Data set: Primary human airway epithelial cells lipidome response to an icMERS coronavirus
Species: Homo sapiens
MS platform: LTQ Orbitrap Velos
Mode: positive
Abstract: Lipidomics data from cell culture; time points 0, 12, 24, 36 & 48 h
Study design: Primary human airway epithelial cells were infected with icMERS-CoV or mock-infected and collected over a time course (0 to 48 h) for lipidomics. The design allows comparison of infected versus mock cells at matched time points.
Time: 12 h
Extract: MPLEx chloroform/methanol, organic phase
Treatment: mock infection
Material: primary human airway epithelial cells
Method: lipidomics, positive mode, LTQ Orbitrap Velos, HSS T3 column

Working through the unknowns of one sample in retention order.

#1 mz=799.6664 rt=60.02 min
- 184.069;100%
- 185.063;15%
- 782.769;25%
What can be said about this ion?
Best ion formula, uncertain: C46H92N2O6P+.

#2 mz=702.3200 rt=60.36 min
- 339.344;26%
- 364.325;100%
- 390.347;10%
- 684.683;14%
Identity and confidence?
Candidate ion formulas, none certain: C31H54NNaO13P+ (60% of fragment height).

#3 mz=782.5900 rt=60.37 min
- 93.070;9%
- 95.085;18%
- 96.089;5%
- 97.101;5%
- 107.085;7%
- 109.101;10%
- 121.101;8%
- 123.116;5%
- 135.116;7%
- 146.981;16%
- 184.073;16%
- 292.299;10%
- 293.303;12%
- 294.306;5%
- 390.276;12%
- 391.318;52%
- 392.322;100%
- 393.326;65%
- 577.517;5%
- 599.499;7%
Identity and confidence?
Low-mass fragments fit 135.116 C10H15+, 121.101 C9H13+, 109.101 C8H13+, 107.085 C8H11+, 95.085 C7H11+, 93.070 C7H9+.

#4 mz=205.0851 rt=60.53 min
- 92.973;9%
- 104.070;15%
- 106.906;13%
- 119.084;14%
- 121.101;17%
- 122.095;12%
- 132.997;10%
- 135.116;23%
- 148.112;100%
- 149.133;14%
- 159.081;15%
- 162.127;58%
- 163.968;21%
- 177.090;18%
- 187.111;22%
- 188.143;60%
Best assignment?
Best ion formula, uncertain: C12H13O3+. This spectrum alone may not be enough to confirm it.

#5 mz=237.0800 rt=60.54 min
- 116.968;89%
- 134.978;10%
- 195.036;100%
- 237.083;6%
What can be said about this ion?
Probably not a sample metabolite as such: calcium adduct ion, CaC8H21O3S+.

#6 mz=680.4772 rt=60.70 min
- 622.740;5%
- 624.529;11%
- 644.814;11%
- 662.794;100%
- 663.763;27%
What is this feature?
The ion is C42H67NO4P+. This ion alone may not settle the call. Some main peaks are unassigned, so the spectrum may be mixed.

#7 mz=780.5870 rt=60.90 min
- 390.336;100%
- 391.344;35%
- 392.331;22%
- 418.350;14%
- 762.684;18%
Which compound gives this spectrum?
Best ion formula, uncertain: C45H83NO7P+. Likely class: Glycerophospholipids.
Fragment ions: 392.331 C28H42N+; 391.344 C25H45NO2+•; 390.336 C25H44NO2+

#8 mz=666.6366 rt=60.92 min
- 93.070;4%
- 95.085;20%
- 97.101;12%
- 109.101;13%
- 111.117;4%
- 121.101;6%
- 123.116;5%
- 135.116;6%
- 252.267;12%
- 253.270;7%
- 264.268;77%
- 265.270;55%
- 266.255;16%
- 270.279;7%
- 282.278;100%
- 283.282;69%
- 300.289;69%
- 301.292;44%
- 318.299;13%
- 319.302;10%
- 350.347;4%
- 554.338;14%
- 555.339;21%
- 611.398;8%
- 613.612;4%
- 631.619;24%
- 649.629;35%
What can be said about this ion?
Likely the lipid Cer 42:1;O3 (C42H83NO4, [M+H]+).
Fragment ions: 613.612 C39H81O4+ (loss of C3H3N); 318.299 C18H40NO3+; 300.289 C18H38NO2+; 282.278 C18H36NO+; 270.279 C17H36NO+; 264.268 C18H34N+; 252.267 C17H34N+; 135.116 C10H15+; 123.116 C9H15+; 121.101 C9H13+; 111.117 C8H15+; 109.101 C8H13+; 97.101 C7H13+; 95.085 C7H11+; 93.070 C7H9+

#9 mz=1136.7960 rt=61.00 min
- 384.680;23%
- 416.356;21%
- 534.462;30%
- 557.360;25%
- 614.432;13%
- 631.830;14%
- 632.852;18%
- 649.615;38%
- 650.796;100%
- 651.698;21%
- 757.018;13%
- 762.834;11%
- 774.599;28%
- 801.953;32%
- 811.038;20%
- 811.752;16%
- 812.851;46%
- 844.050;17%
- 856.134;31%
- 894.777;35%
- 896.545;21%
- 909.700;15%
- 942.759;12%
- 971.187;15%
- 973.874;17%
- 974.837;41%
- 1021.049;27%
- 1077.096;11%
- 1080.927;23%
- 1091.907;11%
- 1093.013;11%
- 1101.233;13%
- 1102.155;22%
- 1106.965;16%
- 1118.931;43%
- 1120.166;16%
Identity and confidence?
Best ion formula, uncertain: C60H114NO18+. This ion alone may not settle the call.

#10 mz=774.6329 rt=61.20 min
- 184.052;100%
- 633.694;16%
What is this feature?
Likely the lipid PC O-36:1 (C44H88NO7P, [M+H]+).

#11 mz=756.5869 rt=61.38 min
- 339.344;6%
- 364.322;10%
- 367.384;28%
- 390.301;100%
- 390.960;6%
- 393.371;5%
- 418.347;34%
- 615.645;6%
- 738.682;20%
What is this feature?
The ion is C43H83NO7P+. Likely class: Glycerophospholipids. A better scan would help confirm this.
Fragment ions: 393.371 C26H49O2+; 390.301 C24H40NO3+; 364.322 C23H42NO2+

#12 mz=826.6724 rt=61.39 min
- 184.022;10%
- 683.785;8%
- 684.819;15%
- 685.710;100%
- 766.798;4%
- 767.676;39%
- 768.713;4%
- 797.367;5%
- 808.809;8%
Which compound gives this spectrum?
Best ion formula, uncertain: C48H92NO9+. This ion alone may not settle the call.
Fragment ions: 767.676 C47H91O7+ (loss of CHNO2)

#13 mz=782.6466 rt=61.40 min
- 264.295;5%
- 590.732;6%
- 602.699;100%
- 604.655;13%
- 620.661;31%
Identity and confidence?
The ion is C46H88NO8+. A better scan would help confirm this. Some main peaks are unassigned, so the spectrum may be mixed.

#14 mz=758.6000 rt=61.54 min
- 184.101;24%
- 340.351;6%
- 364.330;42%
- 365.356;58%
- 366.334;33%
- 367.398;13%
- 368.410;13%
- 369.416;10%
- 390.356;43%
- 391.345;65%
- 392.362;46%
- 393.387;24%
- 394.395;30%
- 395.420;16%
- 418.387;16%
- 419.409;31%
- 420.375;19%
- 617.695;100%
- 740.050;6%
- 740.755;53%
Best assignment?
Best ion formula, uncertain: C43H85NO7P+. A better scan would help confirm this.

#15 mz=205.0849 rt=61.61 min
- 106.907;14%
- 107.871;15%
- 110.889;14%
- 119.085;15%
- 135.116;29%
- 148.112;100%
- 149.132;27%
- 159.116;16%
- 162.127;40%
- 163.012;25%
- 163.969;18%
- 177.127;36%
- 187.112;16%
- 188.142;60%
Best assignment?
Mass differences fit C3H2O3 to 119.085. Low-mass fragments fit 119.085 C9H11+.

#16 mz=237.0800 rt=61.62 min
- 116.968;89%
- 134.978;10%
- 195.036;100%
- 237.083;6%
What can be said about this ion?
Probably not a sample metabolite as such: calcium adduct ion, CaC8H21O3S+.
